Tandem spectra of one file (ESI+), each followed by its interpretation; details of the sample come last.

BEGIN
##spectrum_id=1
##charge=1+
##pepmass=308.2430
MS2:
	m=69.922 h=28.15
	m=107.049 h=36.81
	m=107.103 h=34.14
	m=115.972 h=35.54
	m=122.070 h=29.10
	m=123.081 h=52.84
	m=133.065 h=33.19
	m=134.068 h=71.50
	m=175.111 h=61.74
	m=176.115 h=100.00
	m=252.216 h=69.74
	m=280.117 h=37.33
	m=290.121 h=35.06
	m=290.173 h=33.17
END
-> Tentative composition C15H34NO5+. This ion alone may not settle the call. Observed at 11.7 min.

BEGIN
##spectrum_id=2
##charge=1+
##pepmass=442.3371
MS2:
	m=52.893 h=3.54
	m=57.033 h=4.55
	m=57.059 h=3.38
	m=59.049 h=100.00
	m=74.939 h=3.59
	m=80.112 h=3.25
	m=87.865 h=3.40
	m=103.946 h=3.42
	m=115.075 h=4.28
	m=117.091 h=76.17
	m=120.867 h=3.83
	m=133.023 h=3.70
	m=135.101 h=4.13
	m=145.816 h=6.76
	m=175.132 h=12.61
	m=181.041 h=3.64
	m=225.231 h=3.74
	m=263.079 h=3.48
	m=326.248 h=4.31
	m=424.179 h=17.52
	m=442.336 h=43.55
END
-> Likely PPG (7), CC(O)COC(C)COC(C)COC(C)COC(C)COC(C)COC(C)CO (C21H44O8, [M+NH4]+). Likely class: Organooxygen compounds. A better scan would help confirm this. Observed at 11.5 min.
Fragment ions: 442.336 C21H48NO8+ precursor; 175.132 C9H19O3+; 135.101 C6H15O3+; 117.091 C6H13O2+; 115.075 C6H11O2+; 59.049 C3H7O+; 57.033 C3H5O+
Possible structures for C21H44O8 [M+NH4]+ (probability): PPG (7), CC(O)COC(C)COC(C)COC(C)COC(C)COC(C)COC(C)CO, p=0.86; other, p=0.14

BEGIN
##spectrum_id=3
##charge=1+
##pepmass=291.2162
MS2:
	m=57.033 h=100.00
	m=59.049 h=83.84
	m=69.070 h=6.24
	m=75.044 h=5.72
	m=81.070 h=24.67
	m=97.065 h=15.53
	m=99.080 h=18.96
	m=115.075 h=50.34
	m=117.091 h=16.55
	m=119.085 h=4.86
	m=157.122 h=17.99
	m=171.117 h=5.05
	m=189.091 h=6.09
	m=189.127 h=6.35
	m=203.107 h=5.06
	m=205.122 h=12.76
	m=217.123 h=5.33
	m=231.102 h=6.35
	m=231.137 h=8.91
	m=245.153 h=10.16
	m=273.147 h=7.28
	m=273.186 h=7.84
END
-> [M+H]+ of C15H30O5; a weak lead is C=CCOCC(C)OCC(C)OCC(C)OCC(C)O or something close to it. Observed at 11.5 min.
Fragment ions: 189.127 C13H17O+; 157.122 C9H17O2+; 119.085 C9H11+; 117.091 C6H13O2+; 115.075 C6H11O2+; 99.080 C6H11O+; 97.065 C6H9O+; 81.070 C6H9+; 75.044 C3H7O2+; 69.070 C5H9+; 59.049 C3H7O+; 57.033 C3H5O+
Possible structures for C15H30O5 [M+H]+ (probability): C=CCOCC(C)OCC(C)OCC(C)OCC(C)O, p=0.40; 2-[2-[2-(2-prop-2-enoxypropoxy)propoxy]propoxy]propan-1-ol, C=CCOC(C)COC(C)COC(C)COC(C)CO, p=0.18; other, p=0.42

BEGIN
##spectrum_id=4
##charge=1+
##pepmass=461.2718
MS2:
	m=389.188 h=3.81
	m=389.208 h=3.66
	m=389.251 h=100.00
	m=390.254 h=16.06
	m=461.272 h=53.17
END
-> Ion C21H42NaO9+, likely [M+Na]+ of C21H42O9; structure open. Observed at 11.6 min.
Fragment ions: 461.272 C21H42NaO9+ precursor; 389.251 C18H38NaO7+
Possible structures for C21H42O9 [M+Na]+ (probability): CC(O)COC(C)COC(C)COC(C)COC(C)COC(C)COCCC(=O)O, p=0.24; CC(O)COC(C)COC(C)COC(C)COC(C)COC(C)COC(C)C(=O)O (in silico), p=0.11; other, p=0.65

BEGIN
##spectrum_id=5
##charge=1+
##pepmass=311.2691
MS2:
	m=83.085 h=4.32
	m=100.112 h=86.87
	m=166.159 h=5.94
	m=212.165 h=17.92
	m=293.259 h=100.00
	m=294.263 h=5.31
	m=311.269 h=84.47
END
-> Tentatively 1,8-diazacycloicosane-9,20-dione, O=C1CCCCCCCCCCC(=O)NCCCCCCN1 (C18H34N2O2, [M+H]+). Observed at 11.3 min.
Fragment ions: 311.269 C18H35N2O2+ precursor; 293.259 C18H33N2O+; 212.165 C12H22NO2+; 166.159 C11H20N+; 100.112 C6H14N+; 83.085 C6H11+
Possible structures for C18H34N2O2 [M+H]+ (probability): 1,8-diazacycloicosane-9,20-dione, O=C1CCCCCCCCCCC(=O)NCCCCCCN1, p=0.52; other, p=0.48

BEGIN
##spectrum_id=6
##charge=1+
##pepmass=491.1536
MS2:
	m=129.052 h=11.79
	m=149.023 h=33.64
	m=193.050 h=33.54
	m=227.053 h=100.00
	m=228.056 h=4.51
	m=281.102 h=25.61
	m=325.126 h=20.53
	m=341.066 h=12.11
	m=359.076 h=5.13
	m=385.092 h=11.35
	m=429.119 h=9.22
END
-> Ion formula C24H27O11+; adduct and structure open. A better scan would help confirm this. Observed at 11.9 min.

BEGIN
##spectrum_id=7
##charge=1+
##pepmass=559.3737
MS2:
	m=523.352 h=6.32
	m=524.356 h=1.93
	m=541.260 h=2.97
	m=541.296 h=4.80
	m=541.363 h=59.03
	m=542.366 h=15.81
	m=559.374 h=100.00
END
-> Tentative composition C32H51N2O6+. Observed at 11.3 min.
Fragment ions: 559.374 C32H51N2O6+ precursor; 541.363 C32H49N2O5+; 523.352 C32H47N2O4+
Possible structures for C32H50N2O6 [M+H]+ (probability): CC1CC(C)CC(C)C(O)C(C#N)=CC=CCC(C2CCCC2C(=O)N2CCOCC2)OC(=O)CC(O)C(C)C1, p=0.12; CC1(C)CC(C(CC(=O)O)NC(=O)CON=C2C=C3CCC4C(CCC5(C)C4CCC5(C)O)C3(C)CC2)CCO1, p=0.04; other, p=0.84

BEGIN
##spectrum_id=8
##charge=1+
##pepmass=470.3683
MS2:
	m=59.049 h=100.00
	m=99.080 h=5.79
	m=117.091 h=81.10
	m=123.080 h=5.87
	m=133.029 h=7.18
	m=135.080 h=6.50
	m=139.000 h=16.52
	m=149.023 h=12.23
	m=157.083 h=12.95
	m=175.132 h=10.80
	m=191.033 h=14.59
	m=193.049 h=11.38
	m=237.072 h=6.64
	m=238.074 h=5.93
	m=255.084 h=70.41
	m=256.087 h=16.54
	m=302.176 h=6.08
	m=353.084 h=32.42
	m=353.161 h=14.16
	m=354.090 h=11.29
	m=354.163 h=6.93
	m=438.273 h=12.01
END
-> Ion C23H52NO8+, likely [M+NH4]+ of C23H48O8; structure open. Observed at 11.4 min.

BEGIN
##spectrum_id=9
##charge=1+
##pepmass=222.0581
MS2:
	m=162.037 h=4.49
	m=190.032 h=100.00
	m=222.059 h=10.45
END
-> Likely methyl 3-(1,3-benzothiazol-2-yl)propanoate, COC(=O)CCc1nc2ccccc2s1 (C11H11NO2S, [M+H]+). Likely class: Benzothiazoles. Observed at 12.1 min.
Fragment ions: 222.059 C11H12NO2S+ precursor; 190.032 C10H8NOS+; 162.037 C9H8NS+
Possible structures for C11H11NO2S [M+H]+ (probability): methyl 3-(1,3-benzothiazol-2-yl)propanoate, COC(=O)CCc1nc2ccccc2s1, p=0.72; other, p=0.28

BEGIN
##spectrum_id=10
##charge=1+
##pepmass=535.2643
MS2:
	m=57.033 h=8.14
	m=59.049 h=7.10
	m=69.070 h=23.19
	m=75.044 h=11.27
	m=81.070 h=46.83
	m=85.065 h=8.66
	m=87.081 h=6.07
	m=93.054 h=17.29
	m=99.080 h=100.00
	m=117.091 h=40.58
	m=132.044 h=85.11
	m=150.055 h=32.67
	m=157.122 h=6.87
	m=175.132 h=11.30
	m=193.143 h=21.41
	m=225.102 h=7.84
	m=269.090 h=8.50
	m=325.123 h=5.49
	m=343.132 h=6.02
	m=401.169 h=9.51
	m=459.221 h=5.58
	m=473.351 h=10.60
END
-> Ion C27H39N2O9+, likely [M+H]+ of C27H38N2O9; structure open. Observed at 12.1 min.
Fragment ions: 401.169 C21H25N2O6+; 325.123 C11H21N2O9+; 225.102 C14H13N2O+; 193.143 C9H21O4+; 157.122 C9H17O2+; 150.055 C8H8NO2+; 132.044 C8H6NO+; 117.091 C6H13O2+; 99.080 C6H11O+; 93.054 C3H9O3+; 87.081 C5H11O+; 85.065 C5H9O+; 81.070 C6H9+; 75.044 C3H7O2+; 69.070 C5H9+; 59.049 C3H7O+; 57.033 C3H5O+

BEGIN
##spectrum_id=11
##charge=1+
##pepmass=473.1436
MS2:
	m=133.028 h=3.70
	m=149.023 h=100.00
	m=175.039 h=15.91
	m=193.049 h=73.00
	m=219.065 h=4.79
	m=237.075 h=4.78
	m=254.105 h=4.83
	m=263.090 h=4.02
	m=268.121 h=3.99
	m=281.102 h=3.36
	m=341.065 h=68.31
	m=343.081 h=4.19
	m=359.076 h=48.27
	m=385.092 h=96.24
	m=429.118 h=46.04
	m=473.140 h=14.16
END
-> [M+H]+ of C24H24O10; a weak lead is O=C1OCCOCCOC(=O)c2cccc(c2)C(=O)OCCOCCOC(=O)c2cccc1c2 or something close to it. Observed at 11.9 min.
Fragment ions: 473.140 C24H25O10+ precursor; 429.118 C22H21O9+; 385.092 C20H17O8+; 359.076 C18H15O8+; 343.081 C18H15O7+; 341.065 C18H13O7+; 263.090 C14H15O5+; 237.075 C12H13O5+; 219.065 C12H11O4+; 193.049 C10H9O4+; 175.039 C10H7O3+; 149.023 C8H5O3+
Possible structures for C24H24O10 [M+H]+ (probability): O=C1OCCOCCOC(=O)c2ccc(cc2)C(=O)OCCOCCOC(=O)c2ccc1cc2, p=0.30; O=C1OCCOCCOC(=O)c2cccc(c2)C(=O)OCCOCCOC(=O)c2cccc1c2, p=0.10; O=C1OCCOCCOC(=O)c2ccccc2C(=O)OCCOCCOC(=O)c2ccccc21, p=0.05; other, p=0.55

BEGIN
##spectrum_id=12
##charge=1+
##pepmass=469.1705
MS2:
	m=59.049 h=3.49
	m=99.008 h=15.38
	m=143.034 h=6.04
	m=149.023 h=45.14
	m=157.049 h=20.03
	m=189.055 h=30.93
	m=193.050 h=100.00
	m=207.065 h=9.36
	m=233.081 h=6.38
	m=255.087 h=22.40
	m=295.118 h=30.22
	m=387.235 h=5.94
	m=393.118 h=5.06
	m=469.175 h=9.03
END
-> Ion C22H29O11+, likely [M+H]+ of C22H28O11; structure open. Observed at 12.1 min.
Fragment ions: 469.175 C22H29O11+ precursor; 393.118 C19H21O9+; 295.118 C15H19O6+; 255.087 C12H15O6+; 233.081 C13H13O4+; 207.065 C11H11O4+; 193.050 C10H9O4+; 189.055 C11H9O3+; 157.049 C7H9O4+; 149.023 C8H5O3+; 143.034 C6H7O4+; 99.008 C4H3O3+

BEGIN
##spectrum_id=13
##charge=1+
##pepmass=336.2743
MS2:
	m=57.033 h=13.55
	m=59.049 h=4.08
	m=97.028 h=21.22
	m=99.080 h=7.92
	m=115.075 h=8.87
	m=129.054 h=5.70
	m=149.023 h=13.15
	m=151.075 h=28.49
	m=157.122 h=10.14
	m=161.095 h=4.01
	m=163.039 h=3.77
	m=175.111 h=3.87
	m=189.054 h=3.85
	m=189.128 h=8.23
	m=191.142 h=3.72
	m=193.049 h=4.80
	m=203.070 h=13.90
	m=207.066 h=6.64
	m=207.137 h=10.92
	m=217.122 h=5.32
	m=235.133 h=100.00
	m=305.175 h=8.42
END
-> Ion C17H38NO5+, likely [M+NH4]+ of C17H34O5; structure open. Some main peaks are unassigned, so the spectrum may be mixed. Observed at 11.7 min.

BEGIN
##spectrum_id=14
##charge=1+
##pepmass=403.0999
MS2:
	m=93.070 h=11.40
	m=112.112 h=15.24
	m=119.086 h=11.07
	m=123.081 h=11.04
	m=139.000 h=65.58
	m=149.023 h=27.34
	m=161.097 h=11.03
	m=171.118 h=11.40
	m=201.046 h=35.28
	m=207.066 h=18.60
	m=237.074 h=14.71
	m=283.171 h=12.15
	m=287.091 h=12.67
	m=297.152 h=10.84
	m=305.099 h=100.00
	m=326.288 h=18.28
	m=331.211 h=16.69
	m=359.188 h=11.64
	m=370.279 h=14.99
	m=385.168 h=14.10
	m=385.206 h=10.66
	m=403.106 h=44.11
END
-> Tentative composition C18H20NaO9+. Observed at 11.1 min.
Fragment ions: 305.099 C14H18NaO6+; 287.091 C16H15O5+; 207.066 C11H11O4+; 171.118 C13H15+; 161.097 C11H13O+; 149.023 C8H5O3+; 139.000 C4H4NaO4+; 123.081 C8H11O+; 119.086 C9H11+; 93.070 C7H9+

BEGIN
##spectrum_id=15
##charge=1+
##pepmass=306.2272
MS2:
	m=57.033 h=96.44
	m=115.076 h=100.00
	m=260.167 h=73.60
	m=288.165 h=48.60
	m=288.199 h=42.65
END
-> Tentative composition C15H32NO5+. This ion alone may not settle the call. Observed at 12.3 min.
Fragment ions: 115.076 C6H11O2+; 57.033 C3H5O+

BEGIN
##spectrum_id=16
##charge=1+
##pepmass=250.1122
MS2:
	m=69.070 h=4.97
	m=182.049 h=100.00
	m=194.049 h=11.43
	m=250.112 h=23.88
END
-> Likely N-(3-methylbut-2-enyl)-2-methylsulfanyl-7H-purin-6-amine, CSc1nc(NCC=C(C)C)c2[nH]cnc2n1 (C11H15N5S, [M+H]+). Observed at 11.0 min.
Fragment ions: 250.112 C11H16N5S+ precursor; 194.049 C7H8N5S+; 182.049 C6H8N5S+; 69.070 C5H9+
Possible structures for C11H15N5S [M+H]+ (probability): N-(3-methylbut-2-enyl)-2-methylsulfanyl-7H-purin-6-amine, CSc1nc(NCC=C(C)C)c2[nH]cnc2n1, p=0.75; other, p=0.25

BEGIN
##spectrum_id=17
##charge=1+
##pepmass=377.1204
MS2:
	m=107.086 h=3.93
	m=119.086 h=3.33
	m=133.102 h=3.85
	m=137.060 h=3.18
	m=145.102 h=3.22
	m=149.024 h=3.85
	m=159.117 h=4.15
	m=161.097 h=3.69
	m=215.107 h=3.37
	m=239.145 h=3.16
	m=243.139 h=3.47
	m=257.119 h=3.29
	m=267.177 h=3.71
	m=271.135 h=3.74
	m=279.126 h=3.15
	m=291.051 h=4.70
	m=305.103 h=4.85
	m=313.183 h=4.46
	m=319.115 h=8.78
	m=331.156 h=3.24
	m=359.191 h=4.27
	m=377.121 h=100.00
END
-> Ion C17H22NaO8+, likely [M+Na]+ of C17H22O8; structure open. Observed at 11.2 min.
Fragment ions: 377.121 C17H22NaO8+ precursor; 319.115 C15H20NaO6+; 305.103 C16H17O6+; 215.107 C14H15O2+; 161.097 C11H13O+; 159.117 C12H15+; 149.024 C8H5O3+; 145.102 C11H13+; 137.060 C8H9O2+; 133.102 C10H13+; 119.086 C9H11+; 107.086 C8H11+

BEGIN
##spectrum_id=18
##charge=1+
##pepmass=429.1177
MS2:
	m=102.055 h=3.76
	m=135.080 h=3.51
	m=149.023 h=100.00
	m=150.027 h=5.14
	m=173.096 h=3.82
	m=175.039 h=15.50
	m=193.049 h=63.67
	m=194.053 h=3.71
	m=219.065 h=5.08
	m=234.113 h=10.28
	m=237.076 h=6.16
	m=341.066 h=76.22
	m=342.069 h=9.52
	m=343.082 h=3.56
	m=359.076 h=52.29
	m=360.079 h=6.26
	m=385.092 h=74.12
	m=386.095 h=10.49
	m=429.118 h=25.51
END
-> Ion C22H21O9+, likely [M+H]+ of C22H20O9; structure open. Observed at 11.7 min.
Fragment ions: 429.118 C22H21O9+ precursor; 385.092 C20H17O8+; 359.076 C18H15O8+; 341.066 C18H13O7+; 237.076 C12H13O5+; 219.065 C12H11O4+; 193.049 C10H9O4+; 175.039 C10H7O3+; 149.023 C8H5O3+
Possible structures for C22H20O9 [M+H]+ (probability): O=C1OCCOCCOC(=O)c2cccc(c2)C(=O)OCCOC(=O)c2cccc1c2, p=0.27; O=C1OCCOCCOC(=O)c2ccc(cc2)C(=O)OCCOC(=O)c2ccc1cc2, p=0.27; other, p=0.46

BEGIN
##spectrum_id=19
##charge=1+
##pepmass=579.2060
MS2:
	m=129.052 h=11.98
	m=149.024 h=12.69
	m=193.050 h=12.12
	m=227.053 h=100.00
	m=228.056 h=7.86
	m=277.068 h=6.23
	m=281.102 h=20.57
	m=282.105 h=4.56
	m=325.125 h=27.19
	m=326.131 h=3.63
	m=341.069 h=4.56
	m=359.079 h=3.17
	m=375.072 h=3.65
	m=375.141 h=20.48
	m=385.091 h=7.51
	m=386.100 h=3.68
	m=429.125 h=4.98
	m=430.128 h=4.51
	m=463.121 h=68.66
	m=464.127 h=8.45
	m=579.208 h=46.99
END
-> Ion C26H36NaO13+, likely [M+Na]+ of C26H36O13; structure open. A better scan would help confirm this. Observed at 12.2 min.
Fragment ions: 579.208 C26H36NaO13+ precursor; 463.121 C20H24NaO11+; 375.141 C18H24NaO7+; 341.069 C9H18NaO12+; 325.125 C14H22NaO7+; 281.102 C14H17O6+; 277.068 C12H14NaO6+; 227.053 C8H12NaO6+; 193.050 C10H9O4+; 149.024 C8H5O3+; 129.052 C4H10NaO3+

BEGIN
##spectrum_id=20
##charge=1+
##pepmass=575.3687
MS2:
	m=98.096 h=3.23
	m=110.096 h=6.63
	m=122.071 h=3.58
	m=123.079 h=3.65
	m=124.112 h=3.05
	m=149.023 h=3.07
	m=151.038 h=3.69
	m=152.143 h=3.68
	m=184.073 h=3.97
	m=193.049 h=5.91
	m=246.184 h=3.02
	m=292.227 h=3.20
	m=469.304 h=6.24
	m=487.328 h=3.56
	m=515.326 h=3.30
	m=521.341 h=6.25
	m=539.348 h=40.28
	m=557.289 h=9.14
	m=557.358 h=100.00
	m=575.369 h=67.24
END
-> Tentative composition C32H51N2O7+. Observed at 11.9 min.
Fragment ions: 575.369 C32H51N2O7+ precursor; 557.358 C32H49N2O6+; 539.348 C32H47N2O5+; 193.049 C10H9O4+; 110.096 C7H12N+

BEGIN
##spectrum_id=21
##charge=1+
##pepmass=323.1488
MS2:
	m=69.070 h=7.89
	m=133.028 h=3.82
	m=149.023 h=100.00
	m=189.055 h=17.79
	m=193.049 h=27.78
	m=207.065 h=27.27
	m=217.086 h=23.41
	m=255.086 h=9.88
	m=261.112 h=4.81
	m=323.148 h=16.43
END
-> Ion C17H23O6+, likely [M+H]+ of C17H22O6; structure open. Observed at 10.8 min.
Fragment ions: 323.148 C17H23O6+ precursor; 261.112 C15H17O4+; 255.086 C12H15O6+; 217.086 C13H13O3+; 207.065 C11H11O4+; 193.049 C10H9O4+; 189.055 C11H9O3+; 149.023 C8H5O3+; 69.070 C5H9+

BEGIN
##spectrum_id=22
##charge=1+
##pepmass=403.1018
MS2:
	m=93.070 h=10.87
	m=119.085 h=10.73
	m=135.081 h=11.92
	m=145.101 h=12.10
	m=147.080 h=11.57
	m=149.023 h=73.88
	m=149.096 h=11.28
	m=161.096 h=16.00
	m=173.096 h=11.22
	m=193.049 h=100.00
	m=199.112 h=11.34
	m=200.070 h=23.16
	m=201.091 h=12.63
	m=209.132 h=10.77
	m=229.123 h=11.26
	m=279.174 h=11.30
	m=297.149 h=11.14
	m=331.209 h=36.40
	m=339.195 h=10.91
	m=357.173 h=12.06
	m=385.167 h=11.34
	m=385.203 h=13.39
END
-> Ion C20H19O9+, likely [M+H]+ of C20H18O9; structure open. Observed at 11.6 min.
Fragment ions: 209.132 C16H17+; 201.091 C13H13O2+; 199.112 C14H15O+; 193.049 C10H9O4+; 173.096 C12H13O+; 161.096 C11H13O+; 149.096 C10H13O+; 149.023 C8H5O3+; 147.080 C10H11O+; 145.101 C11H13+; 135.081 C9H11O+; 119.085 C9H11+; 93.070 C7H9+
Possible structures for C20H18O9 [M+H]+ (probability): O=C(O)c1ccc(C(=O)OCCOC(=O)c2ccc(C(=O)OCCO)cc2)cc1, p=0.30; O=C(O)c1ccccc1C(=O)OCCOCCOC(=O)c1ccccc1C(=O)O, p=0.23; other, p=0.47

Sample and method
Source given for the study: environmental samples
Instrument: Q Exactive
Preparation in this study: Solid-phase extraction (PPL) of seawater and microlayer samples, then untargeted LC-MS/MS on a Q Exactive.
Material: total organic matter
Setting: seaspray mesocosm
Extract: solid-phase extraction (PPL)
Project: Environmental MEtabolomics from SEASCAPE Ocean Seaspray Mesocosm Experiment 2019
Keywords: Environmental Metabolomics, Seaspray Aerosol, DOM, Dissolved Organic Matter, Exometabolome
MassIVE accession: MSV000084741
